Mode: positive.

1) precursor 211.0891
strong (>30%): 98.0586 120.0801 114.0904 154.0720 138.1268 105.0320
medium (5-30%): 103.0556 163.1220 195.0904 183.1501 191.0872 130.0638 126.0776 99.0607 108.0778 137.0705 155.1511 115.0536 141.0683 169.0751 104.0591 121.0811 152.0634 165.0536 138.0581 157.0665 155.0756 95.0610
Small ions: 95.0610 C5H7N2+. RT = 4.7 min

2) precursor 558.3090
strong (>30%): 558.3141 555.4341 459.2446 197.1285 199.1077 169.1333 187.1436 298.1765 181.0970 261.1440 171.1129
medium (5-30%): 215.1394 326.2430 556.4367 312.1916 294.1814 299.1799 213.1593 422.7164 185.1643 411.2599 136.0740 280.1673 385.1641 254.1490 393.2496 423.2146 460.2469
Ion formula probably C25H44N5O9+. RT = 4.2 min.
Peak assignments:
  558.3141 precursor
  459.2446 C20H35N4O8+ (loss of C5H9NO)
  385.1641 C22H25O6+
  312.1916 C15H26N3O4+
  280.1673 C19H22NO+
  254.1490 C12H20N3O3+
  213.1593 C11H21N2O2+
  199.1077 C9H15N2O3+
  197.1285 C10H17N2O2+
  187.1436 C9H19N2O2+
  185.1643 C10H21N2O+
  181.0970 C9H13N2O2+
  171.1129 C8H15N2O2+
  169.1333 C9H17N2O+
  136.0740 C8H10NO+
Candidates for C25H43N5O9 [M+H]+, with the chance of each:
  CC(C)CC(NC(=O)C(NC(=O)C1CCCN1C(=O)C(N)C(C)C)C(C)O)C(=O)NC(CCC(=O)O)C(=O)O, p=0.29
  other, p=0.71

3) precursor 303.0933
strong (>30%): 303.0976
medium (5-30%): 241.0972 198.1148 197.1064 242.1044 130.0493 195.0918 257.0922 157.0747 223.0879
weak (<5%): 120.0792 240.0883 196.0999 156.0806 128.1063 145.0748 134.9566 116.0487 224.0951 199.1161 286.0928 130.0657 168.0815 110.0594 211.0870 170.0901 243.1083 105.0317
No confident match or formula. RT = 2.7 min

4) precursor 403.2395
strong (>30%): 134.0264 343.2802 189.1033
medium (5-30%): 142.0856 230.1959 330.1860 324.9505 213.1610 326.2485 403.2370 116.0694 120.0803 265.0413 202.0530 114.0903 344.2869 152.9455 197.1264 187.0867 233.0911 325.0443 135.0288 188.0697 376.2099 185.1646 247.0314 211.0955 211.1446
Small ions: 116.0694 C5H10NO2+. RT = 4.5 min

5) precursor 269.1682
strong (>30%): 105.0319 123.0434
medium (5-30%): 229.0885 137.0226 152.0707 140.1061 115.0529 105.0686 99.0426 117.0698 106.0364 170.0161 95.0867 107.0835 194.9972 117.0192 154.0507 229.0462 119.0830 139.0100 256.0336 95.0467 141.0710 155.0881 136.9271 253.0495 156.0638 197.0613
Small ions: 95.0867 C7H11+. RT = 8.0 min

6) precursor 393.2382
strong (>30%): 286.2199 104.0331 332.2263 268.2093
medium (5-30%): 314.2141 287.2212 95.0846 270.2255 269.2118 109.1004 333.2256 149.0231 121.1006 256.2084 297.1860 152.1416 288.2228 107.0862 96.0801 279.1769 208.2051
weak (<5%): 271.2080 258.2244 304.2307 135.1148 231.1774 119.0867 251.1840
Small ions: 107.0862 C8H11+, 104.0331 C3H6NO3+. RT = 7.9 min

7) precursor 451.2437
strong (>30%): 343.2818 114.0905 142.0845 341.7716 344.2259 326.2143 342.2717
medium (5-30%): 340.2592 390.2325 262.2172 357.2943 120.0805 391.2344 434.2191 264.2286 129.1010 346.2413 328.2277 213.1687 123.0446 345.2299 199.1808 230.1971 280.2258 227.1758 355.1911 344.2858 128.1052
Precursor loses NH3 to 434.2191. RT = 5.1 min

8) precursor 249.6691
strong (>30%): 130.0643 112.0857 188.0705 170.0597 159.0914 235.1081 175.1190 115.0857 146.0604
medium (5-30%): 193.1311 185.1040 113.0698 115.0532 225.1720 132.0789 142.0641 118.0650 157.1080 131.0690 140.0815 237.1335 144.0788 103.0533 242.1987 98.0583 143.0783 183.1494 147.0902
Not annotated. RT = 4.6 min

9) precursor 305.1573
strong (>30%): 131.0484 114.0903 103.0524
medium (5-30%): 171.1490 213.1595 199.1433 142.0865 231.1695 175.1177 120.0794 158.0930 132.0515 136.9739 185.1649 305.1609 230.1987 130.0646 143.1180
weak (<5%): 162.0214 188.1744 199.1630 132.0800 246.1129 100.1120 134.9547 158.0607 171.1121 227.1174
Ion formula probably C15H21N4O3+. A better scan would help confirm this. RT = 4.5 min.
Peak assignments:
  305.1609 precursor
  175.1177 C6H15N4O2+
  143.1180 C7H15N2O+
  142.0865 C7H12NO2+
  131.0484 C9H7O+
  130.0646 C9H8N+
  120.0794 C8H10N+
  114.0903 C6H12NO+
  103.0524 C8H7+
Candidates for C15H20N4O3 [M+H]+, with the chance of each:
  N=C(N)NCCCC(NC(=O)C=Cc1ccccc1)C(=O)O, p=0.33
  other, p=0.67

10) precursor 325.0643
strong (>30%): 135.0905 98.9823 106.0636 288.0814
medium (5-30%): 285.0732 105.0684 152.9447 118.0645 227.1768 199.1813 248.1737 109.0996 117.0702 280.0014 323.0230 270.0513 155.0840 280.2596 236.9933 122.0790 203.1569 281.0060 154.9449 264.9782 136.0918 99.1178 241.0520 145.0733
Small ions: 122.0790 C4H12NO3+, 99.1178 C7H15+. RT = 8.5 min

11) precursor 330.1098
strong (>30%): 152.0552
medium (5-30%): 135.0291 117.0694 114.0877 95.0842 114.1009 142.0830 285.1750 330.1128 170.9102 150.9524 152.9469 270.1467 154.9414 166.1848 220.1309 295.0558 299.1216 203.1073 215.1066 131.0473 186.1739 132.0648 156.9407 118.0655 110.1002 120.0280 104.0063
Ion formula C16H21NNaO3S+; adduct and structure open. Another ion of the same compound would help confirm this. Much of the strong signal is not assigned to this ion. RT = 7.5 min

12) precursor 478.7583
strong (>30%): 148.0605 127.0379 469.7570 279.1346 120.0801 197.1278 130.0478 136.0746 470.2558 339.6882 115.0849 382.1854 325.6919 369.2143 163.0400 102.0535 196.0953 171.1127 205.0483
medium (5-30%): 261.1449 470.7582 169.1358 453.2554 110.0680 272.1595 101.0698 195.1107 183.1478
Small ions: 115.0849 C5H11N2O+, 102.0535 C4H8NO2+, 101.0698 C4H9N2O+. RT = 4.0 min

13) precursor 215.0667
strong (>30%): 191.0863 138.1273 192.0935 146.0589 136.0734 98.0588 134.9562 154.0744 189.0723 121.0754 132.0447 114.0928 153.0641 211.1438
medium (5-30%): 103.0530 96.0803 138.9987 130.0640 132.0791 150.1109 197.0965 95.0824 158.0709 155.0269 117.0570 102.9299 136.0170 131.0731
Unassigned. RT = 3.5 min

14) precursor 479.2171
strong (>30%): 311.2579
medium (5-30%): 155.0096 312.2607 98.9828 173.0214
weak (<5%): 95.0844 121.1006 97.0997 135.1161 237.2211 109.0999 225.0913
Candidate ion formulas, none certain: C25H36O7P+ 0.11. RT = 10.4 min

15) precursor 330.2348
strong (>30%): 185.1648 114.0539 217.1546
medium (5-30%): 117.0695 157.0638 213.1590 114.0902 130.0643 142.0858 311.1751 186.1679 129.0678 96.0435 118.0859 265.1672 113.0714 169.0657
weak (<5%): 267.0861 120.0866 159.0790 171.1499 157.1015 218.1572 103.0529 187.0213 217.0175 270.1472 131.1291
Ion formula probably C16H32N3O4+. RT = 5.7 min.
Peak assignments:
  217.1546 C10H21N2O3+
  213.1590 C11H21N2O2+
  185.1648 C10H21N2O+
  171.1499 C9H19N2O+
  169.0657 C12H9O+
  159.0790 C11H11O+
  157.1015 C12H13+
  157.0638 C11H9O+
  142.0858 C7H12NO2+
  130.0643 C9H8N+
  129.0678 C10H9+
  118.0859 C5H12NO2+
  117.0695 C9H9+
  114.0902 C6H12NO+
  114.0539 C5H8NO2+
  113.0714 C5H9N2O+
  103.0529 C8H7+
  96.0435 C5H6NO+
Candidates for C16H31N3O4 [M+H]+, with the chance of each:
  Leu-Val-Val, CC(C)CC(N)C(=O)NC(C(=O)NC(C(=O)O)C(C)C)C(C)C, p=0.32
  other, p=0.68

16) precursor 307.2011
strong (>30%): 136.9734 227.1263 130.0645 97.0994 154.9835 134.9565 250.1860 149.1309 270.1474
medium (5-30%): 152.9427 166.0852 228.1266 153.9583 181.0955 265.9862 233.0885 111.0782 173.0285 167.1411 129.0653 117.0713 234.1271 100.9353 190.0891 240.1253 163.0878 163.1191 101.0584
Small ions: 97.0994 C7H13+. RT = 6.9 min

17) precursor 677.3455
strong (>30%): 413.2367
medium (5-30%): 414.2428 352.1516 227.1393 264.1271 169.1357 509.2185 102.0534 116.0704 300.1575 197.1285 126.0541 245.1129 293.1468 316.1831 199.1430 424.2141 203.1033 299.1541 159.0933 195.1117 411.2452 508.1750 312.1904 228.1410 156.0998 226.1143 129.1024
Small ions: 116.0704 C5H10NO2+, 102.0534 C4H8NO2+. RT = 4.1 min

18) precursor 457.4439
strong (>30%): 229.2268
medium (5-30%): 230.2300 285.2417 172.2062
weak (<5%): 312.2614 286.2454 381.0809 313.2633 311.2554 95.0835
C26H57N4O2+; most likely C13H28N2O as [2M+H]+. No structure assigned. Another ion of the same compound would help confirm this. RT = 9.8 min.
Peak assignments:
  229.2268 C13H29N2O+
  172.2062 C11H26N+

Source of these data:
Species: Photorhabdus or Xenorhabdus
Mass spectrometer: impact
Study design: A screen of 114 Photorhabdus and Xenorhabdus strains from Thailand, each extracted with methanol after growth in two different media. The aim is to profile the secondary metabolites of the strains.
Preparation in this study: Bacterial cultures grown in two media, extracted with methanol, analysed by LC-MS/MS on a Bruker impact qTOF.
Material: bacterial culture extract
Extract: methanol
Method: Bruker impact qTOF LC-MS/MS
Dataset: PhotoXeno Thai screen
